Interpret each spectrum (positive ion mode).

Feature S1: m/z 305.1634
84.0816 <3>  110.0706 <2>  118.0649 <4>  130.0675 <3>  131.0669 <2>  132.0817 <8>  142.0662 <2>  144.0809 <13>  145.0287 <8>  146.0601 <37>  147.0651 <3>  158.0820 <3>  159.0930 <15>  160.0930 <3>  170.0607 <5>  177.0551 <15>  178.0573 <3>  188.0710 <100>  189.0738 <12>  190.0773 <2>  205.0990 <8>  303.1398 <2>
Low-mass fragments fit 144.0809 C10H10N+, 132.0817 C9H10N+. Retention time: 212 s.

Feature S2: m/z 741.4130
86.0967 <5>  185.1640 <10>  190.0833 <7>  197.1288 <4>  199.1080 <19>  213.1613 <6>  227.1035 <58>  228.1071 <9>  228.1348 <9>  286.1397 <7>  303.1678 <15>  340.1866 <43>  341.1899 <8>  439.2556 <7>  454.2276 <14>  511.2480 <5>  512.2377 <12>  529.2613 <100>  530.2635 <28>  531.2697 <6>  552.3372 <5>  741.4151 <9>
C33H57N8O11+; most likely C33H56N8O11 as [M+H]+. No structure assigned. (p = 0.87). Retention time: 227 s.
Peak assignments: m/z 741.4151 precursor; m/z 512.2377 C22H34N5O9+; m/z 511.2480 C17H35N8O10+; m/z 340.1866 C16H26N3O5+; m/z 286.1397 C12H20N3O5+; m/z 228.1348 C10H18N3O3+; m/z 199.1080 C9H15N2O3+; m/z 86.0967 C5H12N+

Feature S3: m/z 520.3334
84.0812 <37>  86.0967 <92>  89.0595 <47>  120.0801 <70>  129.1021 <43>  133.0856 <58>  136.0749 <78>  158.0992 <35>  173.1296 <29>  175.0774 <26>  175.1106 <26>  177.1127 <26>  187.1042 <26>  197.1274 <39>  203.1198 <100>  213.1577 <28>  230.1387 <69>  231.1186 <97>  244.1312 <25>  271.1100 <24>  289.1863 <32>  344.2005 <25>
Composition C22H50NO12+; not identified further. This scan alone may not settle the call. Retention time: 234 s.

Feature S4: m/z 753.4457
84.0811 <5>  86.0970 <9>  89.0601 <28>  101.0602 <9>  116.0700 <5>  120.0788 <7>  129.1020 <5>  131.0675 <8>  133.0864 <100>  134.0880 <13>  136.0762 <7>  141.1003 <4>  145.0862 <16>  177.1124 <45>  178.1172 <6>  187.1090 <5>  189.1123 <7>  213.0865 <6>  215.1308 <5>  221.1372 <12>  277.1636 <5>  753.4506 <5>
Low-mass fragments fit 145.0862 C7H13O3+, 136.0762 C8H10NO+, 133.0864 C6H13O3+, 116.0700 C5H10NO2+, 101.0602 C5H9O2+, 89.0601 C4H9O2+, 86.0970 C5H12N+. Often a marker: 133.0864 (polyethylene glycol unit), 89.0601 (polyethylene glycol unit); isomers are possible. Retention time: 244 s.

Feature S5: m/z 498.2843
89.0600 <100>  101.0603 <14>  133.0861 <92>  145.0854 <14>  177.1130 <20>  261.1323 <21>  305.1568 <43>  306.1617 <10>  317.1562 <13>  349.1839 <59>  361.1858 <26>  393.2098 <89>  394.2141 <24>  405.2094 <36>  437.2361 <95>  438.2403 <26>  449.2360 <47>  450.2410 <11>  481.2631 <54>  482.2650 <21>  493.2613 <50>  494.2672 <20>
Low-mass fragments fit 133.0861 C6H13O3+, 101.0603 C5H9O2+, 89.0600 C4H9O2+. Often a marker: 133.0861 (polyethylene glycol unit), 89.0600 (polyethylene glycol unit); isomers are possible. Retention time: 255 s.

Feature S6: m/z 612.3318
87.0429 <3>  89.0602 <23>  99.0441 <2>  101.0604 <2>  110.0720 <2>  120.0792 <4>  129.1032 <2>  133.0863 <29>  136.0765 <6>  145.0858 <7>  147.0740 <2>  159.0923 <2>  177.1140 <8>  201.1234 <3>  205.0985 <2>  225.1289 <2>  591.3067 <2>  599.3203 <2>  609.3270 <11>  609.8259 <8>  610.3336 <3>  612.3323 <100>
Low-mass fragments fit 159.0923 C10H11N2+, 136.0765 C8H10NO+, 133.0863 C6H13O3+, 129.1032 C6H13N2O+, 101.0604 C5H9O2+, 89.0602 C4H9O2+. Often a marker: 136.0765 (tyrosine immonium), 133.0863 (polyethylene glycol unit), 89.0602 (polyethylene glycol unit); isomers are possible. Retention time: 257 s.

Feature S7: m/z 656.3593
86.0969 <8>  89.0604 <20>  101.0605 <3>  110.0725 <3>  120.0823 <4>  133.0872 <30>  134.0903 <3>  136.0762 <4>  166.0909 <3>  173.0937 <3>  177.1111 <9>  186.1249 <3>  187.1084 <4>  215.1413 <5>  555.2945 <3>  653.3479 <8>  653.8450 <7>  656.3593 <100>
Low-mass fragments fit 136.0762 C8H10NO+, 101.0605 C5H9O2+, 89.0604 C4H9O2+, 86.0969 C5H12N+. Often a marker: 89.0604 (polyethylene glycol unit), 86.0969 (leucine or isoleucine immonium); isomers are possible. Retention time: 260 s.

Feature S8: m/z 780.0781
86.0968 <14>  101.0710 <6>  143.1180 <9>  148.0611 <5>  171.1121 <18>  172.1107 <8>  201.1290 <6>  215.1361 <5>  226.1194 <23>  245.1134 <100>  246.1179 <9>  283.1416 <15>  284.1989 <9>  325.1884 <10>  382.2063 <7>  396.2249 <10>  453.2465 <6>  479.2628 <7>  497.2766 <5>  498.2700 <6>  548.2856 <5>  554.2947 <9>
Low-mass fragments fit 101.0710 C4H9N2O+, 86.0968 C5H12N+. Retention time: 273 s.

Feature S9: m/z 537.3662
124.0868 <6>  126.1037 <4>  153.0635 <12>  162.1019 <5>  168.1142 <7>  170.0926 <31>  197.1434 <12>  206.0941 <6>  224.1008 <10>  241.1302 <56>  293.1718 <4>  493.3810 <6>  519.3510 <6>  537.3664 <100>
Low-mass fragments fit 170.0926 C7H12N3O2+, 124.0868 C6H10N3+. Retention time: 315 s.

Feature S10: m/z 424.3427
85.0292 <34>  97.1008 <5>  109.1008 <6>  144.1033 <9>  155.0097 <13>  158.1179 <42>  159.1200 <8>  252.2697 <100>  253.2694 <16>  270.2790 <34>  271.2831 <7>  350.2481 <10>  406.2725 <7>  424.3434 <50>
Tentative composition C25H46NO4+. (p = 0.76). Retention time: 373 s.
Peak assignments: m/z 424.3434 precursor; m/z 270.2790 C17H36NO+; m/z 252.2697 C17H34N+; m/z 158.1179 C8H16NO2+; m/z 109.1008 C8H13+; m/z 97.1008 C7H13+; m/z 85.0292 C4H5O2+

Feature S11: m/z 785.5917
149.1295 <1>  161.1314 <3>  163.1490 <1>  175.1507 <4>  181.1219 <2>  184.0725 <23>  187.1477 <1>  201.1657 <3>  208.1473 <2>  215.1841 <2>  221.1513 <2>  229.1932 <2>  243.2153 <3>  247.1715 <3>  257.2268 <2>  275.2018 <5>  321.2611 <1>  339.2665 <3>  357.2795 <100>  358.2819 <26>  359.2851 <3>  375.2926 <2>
Composition C48H81O8+; not identified further. This scan alone may not settle the call. (p = 0.98). Retention time: 375 s.
Peak assignments: m/z 357.2795 C24H37O2+; m/z 275.2018 C18H27O2+; m/z 184.0725 C9H12O4+•
Possible structures for C24H40O4 [2M+H]+ (probability): Deoxycholic acid, CC(CCC(=O)O)C1CCC2C3CCC4CC(O)CCC4(C)C3CC(O)C12C, p=30%; ChenoDeoxyCholic acid, CC(CCC(=O)O)C1CCC2C3C(O)CC4CC(O)CCC4(C)C3CCC12C, p=12%; Hyodeoxycholic acid, CC(CCC(=O)O)C1CCC2C3CC(O)C4CC(O)CCC4(C)C3CCC12C, p=5%; CC(CCC(=O)O)C1CCC2C3CCC4CC(O)CCC4(C)C3C(O)CC12C, p=4%; 1beta,3alpha-Dihydroxy-5beta-cholan-24-oic Acid, CC(CCC(=O)O)C1CCC2C3CCC4CC(O)CC(O)C4(C)C3CCC12C, p=3%; something else, p=46%

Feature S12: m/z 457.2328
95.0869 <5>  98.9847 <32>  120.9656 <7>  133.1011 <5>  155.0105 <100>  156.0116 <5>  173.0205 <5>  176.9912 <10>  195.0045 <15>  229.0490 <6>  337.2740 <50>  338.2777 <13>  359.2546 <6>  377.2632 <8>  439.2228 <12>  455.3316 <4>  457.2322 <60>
Likely the lipid LPA 18:2 (C21H39O7P, [M+Na]+). (p = 0.84). Retention time: 431 s.
Peak assignments: m/z 457.2322 precursor; m/z 439.2228 C21H37NaO6P+ (H2O lost); m/z 359.2546 C21H36NaO3+ (H3PO4 lost); m/z 133.1011 C10H13+

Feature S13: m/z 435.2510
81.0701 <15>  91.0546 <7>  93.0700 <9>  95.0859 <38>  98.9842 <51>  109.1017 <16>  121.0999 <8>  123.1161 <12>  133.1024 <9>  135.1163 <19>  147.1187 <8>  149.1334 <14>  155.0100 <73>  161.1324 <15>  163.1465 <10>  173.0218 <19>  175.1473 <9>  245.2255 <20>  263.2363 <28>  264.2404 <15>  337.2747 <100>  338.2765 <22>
Tentatively the lipid LPA 18:2 (C21H39O7P, [M+H]+). (p = 0.58). Retention time: 431 s.
Peak assignments: m/z 337.2747 C21H37O3+ (H3PO4 lost); m/z 263.2363 C18H31O+; m/z 173.0218 C3H10O6P+; m/z 161.1324 C12H17+; m/z 155.0100 C3H8O5P+; m/z 149.1334 C11H17+; m/z 135.1163 C10H15+; m/z 123.1161 C9H15+; m/z 109.1017 C8H13+; m/z 98.9842 H4O4P+; m/z 95.0859 C7H11+; m/z 93.0700 C7H9+; m/z 91.0546 C7H7+; m/z 81.0701 C6H9+

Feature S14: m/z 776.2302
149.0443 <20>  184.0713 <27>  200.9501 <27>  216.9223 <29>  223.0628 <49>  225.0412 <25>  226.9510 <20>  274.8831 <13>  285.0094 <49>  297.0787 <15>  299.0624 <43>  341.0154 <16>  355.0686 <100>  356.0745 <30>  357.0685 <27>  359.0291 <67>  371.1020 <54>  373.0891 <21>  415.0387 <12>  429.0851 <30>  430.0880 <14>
Reads as siloxane background ion. (p = 0.95). Retention time: 628 s.

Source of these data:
Species: Kyphosus
MS platform: maXis
Study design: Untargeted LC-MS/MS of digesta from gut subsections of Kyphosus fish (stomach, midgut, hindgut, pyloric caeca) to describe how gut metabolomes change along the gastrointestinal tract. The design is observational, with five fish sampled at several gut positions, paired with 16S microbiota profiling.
Sample: method: polar C18, ESI positive, DDA, maXis HD; extract: 50% MeOH/H2O; material: gut digesta; gut section: midgut 4
Dataset: Fishgut Samples from Kona June 2019
Tags: fish, gut, GI tract, pyloric caecum, stomach
Accession: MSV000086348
